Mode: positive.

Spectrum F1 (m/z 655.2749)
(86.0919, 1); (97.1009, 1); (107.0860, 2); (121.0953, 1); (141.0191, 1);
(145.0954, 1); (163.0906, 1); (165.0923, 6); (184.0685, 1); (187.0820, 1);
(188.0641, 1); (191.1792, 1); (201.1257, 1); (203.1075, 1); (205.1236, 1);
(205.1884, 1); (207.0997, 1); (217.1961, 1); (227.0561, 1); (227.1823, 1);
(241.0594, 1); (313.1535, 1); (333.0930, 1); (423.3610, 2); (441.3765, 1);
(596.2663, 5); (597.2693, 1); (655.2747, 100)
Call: Best ion formula, uncertain: C36H39N4O8+. A better scan would help confirm this. tR 2.6 min.

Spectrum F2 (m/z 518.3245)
(104.1069, 20) [C5H14NO+]; (124.9998, 8) [C2H6O4P+]; (132.0135, 3); (146.9802, 6); (184.0732, 100) [C5H15NO4P+];
(185.0767, 10); (202.0159, 4); (252.2671, 9); (264.2681, 21) [C18H34N+]; (265.2721, 6);
(282.2783, 4) [C18H36NO+]; (311.2581, 5) [C19H35O3+]; (312.2602, 3); (335.2542, 5); (518.3203, 6) [C26H49NO7P+ precursor]
Call: Likely the lipid LPC 18:3 (C26H48NO7P, [M+H]+). tR 3.1 min.

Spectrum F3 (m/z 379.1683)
(91.0566, 5) [C4H11S+]; (93.0700, 8) [C7H9+]; (105.0701, 8) [C8H9+]; (109.0987, 9); (115.0856, 6) [C5H11N2O+];
(120.0782, 9); (133.0990, 10); (145.0674, 6) [C7H13OS+]; (160.0159, 6); (160.0463, 7);
(161.0909, 5) [C6H13N2O3+]; (162.0178, 5); (173.1304, 6); (174.0902, 12) [C11H12NO+]; (188.1060, 17) [C12H14NO+];
(189.1088, 5); (201.1144, 8); (202.1224, 100) [C13H16NO+]; (203.1233, 8); (209.1376, 5);
(216.1387, 18) [C14H18NO+]; (217.1430, 9); (225.1934, 6); (234.0944, 13) [C13H16NOS+]; (235.0987, 5);
(236.0746, 5) [C12H14NO2S+]; (238.1730, 5); (256.1637, 9)
Call: Best ion formula, uncertain: C19H27N2O4S+. tR 2.3 min.
Candidates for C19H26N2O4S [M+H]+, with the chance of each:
  Zinterol, CC(C)(Cc1ccccc1)NCC(O)c1ccc(O)c(NS(C)(=O)=O)c1, p=28%
  none of these, p=72%

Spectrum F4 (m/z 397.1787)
(137.0827, 3); (148.0759, 13) [C9H10NO+]; (176.1070, 16) [C11H14NO+]; (188.1063, 4); (192.1381, 20) [C12H18NO+];
(216.1380, 18) [C14H18NO+]; (217.1410, 3); (234.1486, 100) [C14H20NO2+]; (235.1517, 12)
Call: Best ion formula, uncertain: C19H29N2O5S+. tR 2.0 min.

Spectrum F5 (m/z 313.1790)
(119.0844, 18); (131.0857, 19) [C10H11+]; (143.0861, 16) [C11H11+]; (145.1015, 50) [C11H13+]; (155.0856, 10) [C12H11+];
(167.0830, 16); (168.0913, 21); (169.1005, 31) [C13H13+]; (173.0948, 21); (179.0825, 11);
(181.0993, 26); (182.1075, 13); (183.1169, 26) [C14H15+]; (185.0965, 12) [C13H13O+]; (187.1112, 21) [C13H15O+];
(195.1151, 24); (197.0946, 12); (199.1127, 19); (207.1175, 12) [C16H15+]; (209.1313, 14) [C16H17+];
(210.1379, 13); (211.1119, 100) [C15H15O+]; (212.1167, 17); (223.1517, 10); (225.1274, 16) [C16H17O+];
(238.1696, 15); (267.1741, 49) [C19H23O+]; (268.1764, 13)
Call: C20H25O3+; most likely C20H24O3 as [M+H]+. No structure assigned. tR 2.3 min.
Candidates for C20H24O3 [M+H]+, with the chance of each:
  CCc1c(C)ccc2c1C(=O)CC1C3(C)CCCC21COC3=O, p=26%
  C=C(C)c1ccc2c(c1)C(=O)CC1C(C)(C(=O)O)CCCC21C (in silico), p=8%
  CCc1c(C)ccc2c1C(=O)CC1C3(C)CCCC21OCC3=O, p=4%
  none of these, p=62%

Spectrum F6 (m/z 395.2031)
(81.0696, 11) [C6H9+]; (93.0688, 10) [C7H9+]; (95.0872, 10); (107.0840, 9); (116.0627, 17) [C9H8+•];
(122.1043, 10); (129.0666, 9); (131.0829, 10); (131.1153, 10); (133.1028, 29);
(136.0404, 9); (136.1150, 9); (145.0995, 17); (147.1165, 16) [C11H15+]; (149.1341, 10);
(157.0971, 20); (159.1166, 41) [C12H15+]; (161.1319, 14) [C12H17+]; (171.1158, 10) [C13H15+]; (185.1339, 18);
(199.0238, 16) [C8H7O6+]; (199.1497, 17); (217.1575, 100) [C15H21O+]; (221.1298, 9); (235.1682, 46) [C15H23O2+];
(239.1833, 9); (254.1914, 12); (320.1283, 15)
Call: C19H32NaO7+; most likely C19H32O7 as [M+Na]+. No structure assigned. This ion alone may not settle the call. tR 2.7 min.

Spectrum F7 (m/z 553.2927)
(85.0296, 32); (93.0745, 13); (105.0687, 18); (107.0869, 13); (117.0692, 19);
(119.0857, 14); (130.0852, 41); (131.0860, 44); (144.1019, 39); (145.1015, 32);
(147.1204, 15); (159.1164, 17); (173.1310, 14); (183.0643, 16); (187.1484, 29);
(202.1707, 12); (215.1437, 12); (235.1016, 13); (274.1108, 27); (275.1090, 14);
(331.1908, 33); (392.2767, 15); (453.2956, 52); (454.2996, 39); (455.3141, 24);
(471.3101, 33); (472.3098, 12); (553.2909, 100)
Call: Fragments with one fitting formula: 159.1164 C12H15+, 145.1015 C11H13+, 144.1019 C7H14NO2+, 131.0860 C10H11+, 119.0857 C9H11+, 117.0692 C9H9+. Formula: undetermined. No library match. tR 2.5 min.

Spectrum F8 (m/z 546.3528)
(83.0739, 8); (86.0953, 9) [C5H12N+]; (97.1044, 19); (104.1070, 18) [C5H14NO+]; (106.0767, 10);
(106.1136, 7); (109.1011, 8) [C8H13+]; (141.1700, 8); (146.9818, 100) [C2H5NaO4P+]; (147.9876, 16);
(164.9928, 24) [C2H7NaO5P+]; (167.1145, 8); (183.0865, 11); (184.0710, 22); (233.1366, 9);
(280.1387, 9); (285.2737, 9); (321.1769, 8); (339.2923, 10) [C24H37N+•]; (341.3049, 73) [C21H41O3+];
(342.3036, 21); (343.7917, 8); (363.2912, 9); (461.2674, 10); (485.2626, 11);
(487.2793, 69) [C23H45NaO7P+]; (488.2846, 22); (546.3558, 16) [C26H54NNaO7P+ precursor]
Call: A weak lead: LPC 18:0 or its isomer PC O-18:0, C26H54NO7P, [M+Na]+. tR 4.1 min.

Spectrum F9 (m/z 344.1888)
(95.0847, 4) [C7H11+]; (96.0450, 4); (139.0215, 11) [C7H7OS+]; (155.1418, 4); (206.1883, 4);
(212.1458, 4) [C12H22NS+]; (222.1852, 35) [C14H24NO+]; (223.1710, 7); (238.1634, 4); (239.1460, 100) [C14H23OS+];
(240.1495, 14); (240.1935, 8); (241.1425, 5) [C13H21O4+]; (258.1520, 4); (280.1728, 3);
(284.1678, 8) [C15H26NO2S+]; (344.1859, 4) [C17H30NO4S+ precursor]
Call: Best ion formula, uncertain: C17H30NO4S+. tR 2.5 min.

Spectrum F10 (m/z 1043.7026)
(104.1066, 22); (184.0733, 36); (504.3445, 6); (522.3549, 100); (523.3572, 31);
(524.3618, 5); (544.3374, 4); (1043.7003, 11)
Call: The ion is C52H105N2O14P2+. Much of the strong signal is not assigned to this ion. tR 3.8 min.

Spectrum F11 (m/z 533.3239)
(126.0218, 100) [C2H8NO3S+]; (159.1154, 19); (161.1318, 16) [C12H17+]; (185.1333, 17); (187.1452, 12);
(197.1308, 14); (199.1473, 20) [C15H19+]; (208.0637, 53) [C7H14NO4S+]; (211.1463, 12); (223.1473, 12);
(227.1431, 13) [C16H19O+]; (229.1544, 14) [C11H21N2O3+]; (253.1577, 14); (317.2248, 16) [C16H33N2O2S+]; (319.2411, 14);
(335.2373, 71); (336.2370, 11) [C16H34NO6+]; (337.2506, 40); (353.2469, 14); (355.2607, 39);
(460.2489, 52) [C23H40O7S+•]; (461.2554, 18) [C23H41O7S+]; (462.2633, 49); (463.2703, 16) [C23H43O7S+]; (478.2614, 41);
(479.2614, 21); (480.2751, 40) [C26H42NO5S+]; (481.2761, 17)
Call: Likely taurohyocholic acid, CC(CCC(=O)NCCS(=O)(=O)O)C1CCC2C3C(O)C(O)C4CC(O)CCC4(C)C3CCC12C or a close isomer (C26H45NO7S, [M+NH4]+). Likely class: Steroids and steroid derivatives. A better scan would help confirm this. tR 2.1 min.
Candidates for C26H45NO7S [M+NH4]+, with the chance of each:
  taurohyocholic acid, CC(CCC(=O)NCCS(=O)(=O)O)C1CCC2C3C(O)C(O)C4CC(O)CCC4(C)C3CCC12C, p=36%
  CC(CCC(=O)NCCS(=O)(=O)O)C1CCC2C3(O)CCC4CC(O)CCC4(C)C3CC(O)C12C, p=10%
  CC(CCC(=O)NCCS(=O)(=O)O)C1CCC2(O)C3C(O)CC4CC(O)CCC4(C)C3CCC12C, p=6%
  CC(CCC(=O)NCCS(=O)(=O)O)C1CCC2C3C(O)CC4CC(O)CCC4(C)C3(O)CCC12C, p=5%
  none of these, p=43%

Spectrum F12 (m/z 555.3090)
(85.0286, 29) [C4H5O2+]; (95.0867, 7); (105.0683, 7); (107.0859, 7) [C8H11+]; (109.1014, 6) [C8H13+];
(119.0840, 11); (122.0281, 14); (130.0500, 5) [C5H8NO3+]; (130.0865, 20) [C6H12NO2+]; (131.0865, 5);
(133.1006, 13) [C10H13+]; (144.1020, 23) [C7H14NO2+]; (147.0814, 7); (147.1170, 9) [C11H15+]; (148.0948, 6);
(149.1311, 5); (164.0375, 13) [C5H10NO3S+]; (183.0643, 9) [C9H11O4+]; (189.1637, 21) [C14H21+]; (203.1785, 17) [C15H23+];
(213.1638, 6) [C16H21+]; (243.1424, 6); (274.1100, 21) [C12H20NO4S+]; (333.2055, 21) [C20H29O4+]; (334.2071, 5);
(394.2926, 13); (426.2672, 8) [C23H40NO4S+]; (555.3079, 100) [C28H47N2O7S+ precursor]
Call: Best ion formula, uncertain: C28H47N2O7S+. A better scan would help confirm this. tR 2.7 min.

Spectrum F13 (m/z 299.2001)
(105.0686, 23); (109.1007, 23) [C8H13+]; (129.0716, 22); (131.0833, 27); (133.0998, 38);
(141.0692, 18) [C11H9+]; (143.0855, 38) [C11H11+]; (145.1004, 16) [C11H13+]; (147.1176, 42); (148.1198, 17);
(155.0855, 100) [C12H11+]; (157.1001, 22) [C12H13+]; (159.1197, 43); (161.1312, 18); (167.0859, 32) [C13H11+];
(169.1004, 42) [C13H13+]; (173.1301, 22); (181.1032, 26); (182.1055, 16); (183.1155, 32);
(185.1311, 32); (195.1151, 21); (197.1329, 57) [C15H17+]; (199.1478, 36) [C15H19+]; (211.1482, 46) [C16H19+];
(213.1582, 22); (253.1943, 74) [C19H25+]; (255.2080, 36)
Call: C20H27O2+; most likely C20H26O2 as [M+H]+. No structure assigned. Likely class: Prenol lipids. tR 2.7 min.
Candidates, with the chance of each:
  CC(C)c1ccc2c(c1)C(O)CC1C(C)(C(=O)O)CCCC21C as [M+H-H2O]+, p=17%
  CC(C)c1ccc2c(c1)CC=C1C(C)(C(=O)O)CCCC12C as [M+H]+, p=5%
  CC(C)c1ccc2c(c1)CC1OC(=O)C3(C)CCCC2(C)C13 as [M+H]+, p=5%
  none of these, p=73%

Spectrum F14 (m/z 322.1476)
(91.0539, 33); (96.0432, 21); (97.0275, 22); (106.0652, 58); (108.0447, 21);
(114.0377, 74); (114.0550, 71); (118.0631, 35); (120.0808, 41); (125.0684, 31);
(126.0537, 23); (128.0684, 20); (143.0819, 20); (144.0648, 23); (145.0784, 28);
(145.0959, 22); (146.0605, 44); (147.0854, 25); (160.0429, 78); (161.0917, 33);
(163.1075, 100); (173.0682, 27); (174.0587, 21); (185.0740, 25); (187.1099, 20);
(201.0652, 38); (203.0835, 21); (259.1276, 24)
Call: Fragments with one fitting formula: 163.1075 C6H15N2O3+, 161.0917 C6H13N2O3+, 144.0648 C6H10NO3+, 120.0808 C8H10N+, 114.0550 C5H8NO2+, 108.0447 C6H6NO+, 106.0652 C7H8N+, 91.0539 C7H7+. Often a marker: 120.0808 (phenylalanine immonium), 91.0539 (benzyl or tropylium); isomers are possible. Formula: undetermined. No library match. tR 1.9 min.

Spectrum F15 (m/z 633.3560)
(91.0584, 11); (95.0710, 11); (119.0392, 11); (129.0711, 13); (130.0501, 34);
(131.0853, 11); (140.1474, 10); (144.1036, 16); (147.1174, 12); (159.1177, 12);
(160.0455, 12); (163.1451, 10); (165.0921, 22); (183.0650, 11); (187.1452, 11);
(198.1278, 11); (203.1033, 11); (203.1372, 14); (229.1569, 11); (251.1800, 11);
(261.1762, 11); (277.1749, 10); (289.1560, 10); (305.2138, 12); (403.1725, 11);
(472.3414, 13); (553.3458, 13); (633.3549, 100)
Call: Fragments with one fitting formula: 131.0853 C10H11+, 130.0501 C5H8NO3+. Formula: undetermined. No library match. tR 3.1 min.

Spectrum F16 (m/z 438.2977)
(84.0815, 3); (98.9827, 5); (142.0277, 5); (155.0114, 9); (266.2836, 100) [C18H36N+];
(267.2868, 22); (284.2945, 33) [C18H38NO+]; (285.2944, 5); (364.2596, 7) [C18H39NO4P+]; (365.2600, 3);
(438.2937, 6) [C21H45NO6P+ precursor]
Call: Likely the lipid LPE O-16:1 (C21H44NO6P, [M+H]+). A better scan would help confirm this. tR 3.7 min.

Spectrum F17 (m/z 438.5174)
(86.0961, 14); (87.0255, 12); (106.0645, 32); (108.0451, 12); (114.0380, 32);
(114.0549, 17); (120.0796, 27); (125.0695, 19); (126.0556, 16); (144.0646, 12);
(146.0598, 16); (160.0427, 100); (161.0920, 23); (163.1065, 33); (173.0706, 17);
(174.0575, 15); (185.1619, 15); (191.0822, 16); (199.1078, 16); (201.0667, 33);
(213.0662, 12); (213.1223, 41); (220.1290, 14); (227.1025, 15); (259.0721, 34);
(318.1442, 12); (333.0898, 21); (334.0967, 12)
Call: Fragments with one fitting formula: 161.0920 C6H13N2O3+, 114.0549 C5H8NO2+, 106.0645 C7H8N+, 86.0961 C5H12N+. Formula: undetermined. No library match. tR 1.9 min.

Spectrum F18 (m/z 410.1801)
(172.0764, 3); (173.0828, 9); (175.0993, 4); (186.0918, 7) [C12H12NO+]; (188.1070, 12) [C12H14NO+];
(201.1149, 100) [C13H15NO+•]; (202.1187, 15); (216.1377, 58) [C14H18NO+]; (217.1416, 12)
Call: Best ion formula, uncertain: C20H28NO8+. A better scan would help confirm this. tR 2.0 min.

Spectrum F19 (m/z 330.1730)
(93.0701, 10) [C7H9+]; (95.0865, 7); (97.0108, 7) [C5H5S+]; (111.0247, 13); (119.0853, 6) [C9H11+];
(122.0664, 6); (126.0155, 7); (139.0208, 13) [C7H7OS+]; (141.1263, 9) [C9H17O+]; (147.0811, 6) [C10H11O+];
(147.1187, 6); (155.0903, 6); (161.1291, 6); (163.0731, 6); (198.1340, 7);
(206.1538, 7) [C13H20NO+]; (208.1684, 43) [C13H22NO+]; (209.1529, 12) [C13H21O2+]; (225.1308, 100) [C13H21OS+]; (226.1355, 19);
(226.1789, 9) [C13H24NO2+]; (228.0497, 6); (241.2004, 6); (257.1318, 6); (266.1572, 7) [C15H24NOS+];
(270.1528, 6) [C14H24NO2S+]; (299.1370, 6); (330.1735, 8) [C16H28NO4S+ precursor]
Call: Best ion formula, uncertain: C16H28NO4S+. A better scan would help confirm this. tR 2.4 min.

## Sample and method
Sample origin: Mus musculus
Acquired on: impact
This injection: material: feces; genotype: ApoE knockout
Dataset: ApoE-Knockout Mice Hypoxia Antibiotics
Tags: Fecal, Mouse, Hypoxia
